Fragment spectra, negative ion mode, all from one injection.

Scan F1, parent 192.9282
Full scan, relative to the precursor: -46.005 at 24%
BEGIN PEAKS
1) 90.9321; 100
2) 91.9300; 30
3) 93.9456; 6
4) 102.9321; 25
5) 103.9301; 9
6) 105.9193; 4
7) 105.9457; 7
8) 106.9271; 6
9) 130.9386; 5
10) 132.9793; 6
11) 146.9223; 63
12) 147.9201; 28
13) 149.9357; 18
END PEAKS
Reads as inorganic or metal-containing ion. Estimated probability 0.80. RT 24.2 min. CE 21.5.

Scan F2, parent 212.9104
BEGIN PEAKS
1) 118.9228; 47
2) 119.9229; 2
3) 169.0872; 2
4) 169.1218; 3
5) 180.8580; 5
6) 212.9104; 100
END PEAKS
Reads as inorganic or metal-containing ion. Estimated probability 0.80. RT 24.2 min. CE 21.5.

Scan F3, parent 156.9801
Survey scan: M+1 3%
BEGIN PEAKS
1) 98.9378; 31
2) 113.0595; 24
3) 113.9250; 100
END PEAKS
Reads as inorganic or metal-containing ion. Estimated probability 0.80. RT 24.2 min. CE 21.5.

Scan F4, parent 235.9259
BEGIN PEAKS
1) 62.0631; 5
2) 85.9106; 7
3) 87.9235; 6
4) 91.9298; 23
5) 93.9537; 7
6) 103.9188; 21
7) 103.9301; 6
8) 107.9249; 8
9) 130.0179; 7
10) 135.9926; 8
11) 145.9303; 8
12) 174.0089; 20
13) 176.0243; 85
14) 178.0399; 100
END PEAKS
Reads as inorganic or metal-containing ion. This scan alone may not settle the call. Estimated probability 0.78. The spectrum may be mixed. RT 24.2 min. CE 21.5.

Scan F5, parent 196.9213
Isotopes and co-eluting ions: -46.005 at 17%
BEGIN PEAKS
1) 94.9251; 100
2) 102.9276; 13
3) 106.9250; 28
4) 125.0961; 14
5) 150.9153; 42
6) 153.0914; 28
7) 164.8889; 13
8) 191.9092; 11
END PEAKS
Reads as inorganic or metal-containing ion. Estimated probability 0.80. RT 24.2 min. CE 21.5.

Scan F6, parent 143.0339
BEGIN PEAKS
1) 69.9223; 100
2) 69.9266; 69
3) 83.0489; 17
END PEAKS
Reads as inorganic or metal-containing ion. This scan alone may not settle the call. Estimated probability 0.78. The spectrum may be mixed. RT 24.2 min. CE 21.5.

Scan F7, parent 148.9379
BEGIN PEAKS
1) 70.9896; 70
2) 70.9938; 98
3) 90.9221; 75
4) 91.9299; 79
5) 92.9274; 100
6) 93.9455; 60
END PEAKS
Reads as inorganic or metal-containing ion. Estimated probability 0.80. The spectrum may be mixed. RT 24.2 min. CE 21.5.

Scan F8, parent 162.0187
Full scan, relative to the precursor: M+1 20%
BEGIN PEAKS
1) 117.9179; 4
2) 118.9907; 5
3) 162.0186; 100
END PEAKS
Reads as inorganic or metal-containing ion. This scan alone may not settle the call. Estimated probability 0.78. RT 24.2 min. CE 21.5.

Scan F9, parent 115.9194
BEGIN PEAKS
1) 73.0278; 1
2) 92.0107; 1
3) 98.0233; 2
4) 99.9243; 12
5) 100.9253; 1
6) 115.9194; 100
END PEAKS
Reads as inorganic or metal-containing ion. Estimated probability 0.80. RT 24.2 min. CE 21.5.

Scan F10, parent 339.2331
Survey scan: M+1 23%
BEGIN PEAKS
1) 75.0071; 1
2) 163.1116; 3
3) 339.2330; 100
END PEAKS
Ion formula C23H31O2-; adduct and structure open. RT 24.2 min. CE 21.5.

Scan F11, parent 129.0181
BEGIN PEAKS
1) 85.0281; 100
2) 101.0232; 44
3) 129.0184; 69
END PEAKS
Likely formula C5H6O4 ([M-H]-, ion C5H5O4-). The spectrum may be mixed. RT 24.2 min. CE 21.5.

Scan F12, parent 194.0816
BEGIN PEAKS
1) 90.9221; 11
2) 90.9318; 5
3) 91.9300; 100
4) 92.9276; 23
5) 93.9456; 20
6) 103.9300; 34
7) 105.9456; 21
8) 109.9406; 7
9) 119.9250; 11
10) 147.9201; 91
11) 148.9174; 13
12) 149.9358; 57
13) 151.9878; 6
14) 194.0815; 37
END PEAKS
Reads as inorganic or metal-containing ion. Estimated probability 0.80. The spectrum may be mixed. RT 24.2 min. CE 21.5.

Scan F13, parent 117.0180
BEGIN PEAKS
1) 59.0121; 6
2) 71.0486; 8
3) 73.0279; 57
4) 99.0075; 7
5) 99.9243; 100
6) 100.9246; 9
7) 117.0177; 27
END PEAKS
Reads as inorganic or metal-containing ion. Estimated probability 0.80. The spectrum may be mixed. RT 24.2 min. CE 21.5.

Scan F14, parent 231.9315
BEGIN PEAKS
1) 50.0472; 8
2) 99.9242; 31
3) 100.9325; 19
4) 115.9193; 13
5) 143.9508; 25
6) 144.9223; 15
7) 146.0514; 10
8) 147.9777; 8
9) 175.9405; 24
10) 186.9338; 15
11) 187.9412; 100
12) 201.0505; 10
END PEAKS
Reads as inorganic or metal-containing ion. Estimated probability 0.80. RT 24.2 min. CE 21.5.

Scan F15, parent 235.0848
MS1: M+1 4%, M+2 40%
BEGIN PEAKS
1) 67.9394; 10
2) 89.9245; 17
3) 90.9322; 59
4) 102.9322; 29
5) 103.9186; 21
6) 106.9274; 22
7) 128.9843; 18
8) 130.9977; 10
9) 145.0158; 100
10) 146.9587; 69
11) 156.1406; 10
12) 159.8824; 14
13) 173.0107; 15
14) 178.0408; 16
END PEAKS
Reads as inorganic or metal-containing ion. This scan alone may not settle the call. Estimated probability 0.78. RT 24.2 min. CE 21.5.

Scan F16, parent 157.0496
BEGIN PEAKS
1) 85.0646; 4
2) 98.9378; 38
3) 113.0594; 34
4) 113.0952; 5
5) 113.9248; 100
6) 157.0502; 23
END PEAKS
Reads as inorganic or metal-containing ion. Estimated probability 0.80. The spectrum may be mixed. RT 24.2 min. CE 21.5.

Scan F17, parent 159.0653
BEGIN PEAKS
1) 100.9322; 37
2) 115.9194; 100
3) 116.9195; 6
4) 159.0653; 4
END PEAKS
Reads as inorganic or metal-containing ion. Estimated probability 0.80. The spectrum may be mixed. RT 24.2 min. CE 21.5.

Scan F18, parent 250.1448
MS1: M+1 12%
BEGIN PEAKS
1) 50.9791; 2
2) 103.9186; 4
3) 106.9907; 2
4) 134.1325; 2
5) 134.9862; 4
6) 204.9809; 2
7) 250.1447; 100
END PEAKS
Reads as inorganic or metal-containing ion. This scan alone may not settle the call. Estimated probability 0.78. RT 24.2 min. CE 21.5.

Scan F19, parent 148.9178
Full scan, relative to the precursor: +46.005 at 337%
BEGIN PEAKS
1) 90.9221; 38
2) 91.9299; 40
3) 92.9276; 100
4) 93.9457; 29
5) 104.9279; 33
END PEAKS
Reads as inorganic or metal-containing ion. Estimated probability 0.80. RT 24.2 min. CE 21.5.

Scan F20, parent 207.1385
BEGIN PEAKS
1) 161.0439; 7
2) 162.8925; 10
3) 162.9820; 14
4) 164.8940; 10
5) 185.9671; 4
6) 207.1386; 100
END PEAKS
Reads as inorganic or metal-containing ion. Estimated probability 0.80. The spectrum may be mixed. RT 24.3 min. CE 21.5.

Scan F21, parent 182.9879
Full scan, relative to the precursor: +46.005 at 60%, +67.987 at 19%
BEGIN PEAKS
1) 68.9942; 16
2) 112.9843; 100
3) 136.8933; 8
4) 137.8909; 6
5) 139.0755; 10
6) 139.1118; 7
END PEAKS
Reads as inorganic or metal-containing ion. Estimated probability 0.80. RT 24.3 min. CE 21.5.

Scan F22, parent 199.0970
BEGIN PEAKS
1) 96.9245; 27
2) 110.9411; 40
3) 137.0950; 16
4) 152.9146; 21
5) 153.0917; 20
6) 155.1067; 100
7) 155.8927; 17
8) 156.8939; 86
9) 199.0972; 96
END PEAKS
Losses from the precursor: CO2 to 155.1067. The spectrum may be mixed. RT 24.3 min. CE 21.5.

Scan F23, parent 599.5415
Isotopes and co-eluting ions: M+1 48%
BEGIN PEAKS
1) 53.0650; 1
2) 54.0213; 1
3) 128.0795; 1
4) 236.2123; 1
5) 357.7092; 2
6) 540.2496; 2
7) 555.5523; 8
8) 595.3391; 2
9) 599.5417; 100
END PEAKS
Tentative formulas, best first: C40H71O3-, score 0.28. Losses from the precursor: CO2 to 555.5523. RT 24.3 min. CE 21.5.

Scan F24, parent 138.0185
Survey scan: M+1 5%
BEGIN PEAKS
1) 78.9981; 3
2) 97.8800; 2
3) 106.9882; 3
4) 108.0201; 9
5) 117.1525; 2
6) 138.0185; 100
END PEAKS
Reads as inorganic or metal-containing ion. This scan alone may not settle the call. Estimated probability 0.78. RT 24.3 min. CE 21.5.

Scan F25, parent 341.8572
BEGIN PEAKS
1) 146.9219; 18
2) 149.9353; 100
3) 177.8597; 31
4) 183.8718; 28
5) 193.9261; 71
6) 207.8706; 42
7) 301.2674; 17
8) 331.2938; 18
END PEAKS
Reads as inorganic or metal-containing ion. Estimated probability 0.80. RT 24.3 min. CE 21.5.

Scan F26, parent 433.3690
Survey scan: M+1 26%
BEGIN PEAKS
1) 389.3785; 8 [C27H49O- (loss of CO2)]
2) 426.8768; 3
3) 433.3686; 100 [C28H49O3- precursor]
END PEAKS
Ion formula C28H49O3-; adduct and structure open. This scan alone may not settle the call. Estimated probability 0.97. RT 24.3 min. CE 21.5.

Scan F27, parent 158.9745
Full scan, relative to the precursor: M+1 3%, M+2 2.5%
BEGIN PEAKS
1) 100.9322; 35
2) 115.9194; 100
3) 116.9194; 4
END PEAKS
Reads as inorganic or metal-containing ion. Estimated probability 0.80. RT 24.3 min. CE 21.5.

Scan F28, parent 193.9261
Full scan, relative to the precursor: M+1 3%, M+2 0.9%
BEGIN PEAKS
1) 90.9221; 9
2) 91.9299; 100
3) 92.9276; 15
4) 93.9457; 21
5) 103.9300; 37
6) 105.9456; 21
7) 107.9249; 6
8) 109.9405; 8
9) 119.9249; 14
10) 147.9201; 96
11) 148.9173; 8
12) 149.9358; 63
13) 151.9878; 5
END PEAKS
Reads as inorganic or metal-containing ion. Estimated probability 0.80. RT 24.3 min. CE 21.5.

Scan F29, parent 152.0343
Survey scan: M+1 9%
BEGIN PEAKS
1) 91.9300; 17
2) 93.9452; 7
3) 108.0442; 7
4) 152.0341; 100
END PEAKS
Reads as inorganic or metal-containing ion. This scan alone may not settle the call. Estimated probability 0.78. RT 24.3 min. CE 21.5.

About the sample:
Source: Solanum lycopersicum
Acquired on: Thermo Q Exactive Plus Orbitrap
Preparation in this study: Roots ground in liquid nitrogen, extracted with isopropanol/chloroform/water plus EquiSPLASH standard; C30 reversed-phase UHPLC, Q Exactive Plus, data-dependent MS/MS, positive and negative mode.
Method: C30 reversed phase, negative mode
Material: roots
Treatment: hypoxia (48 h waterlogging)
Strain: Moneymaker
Extract: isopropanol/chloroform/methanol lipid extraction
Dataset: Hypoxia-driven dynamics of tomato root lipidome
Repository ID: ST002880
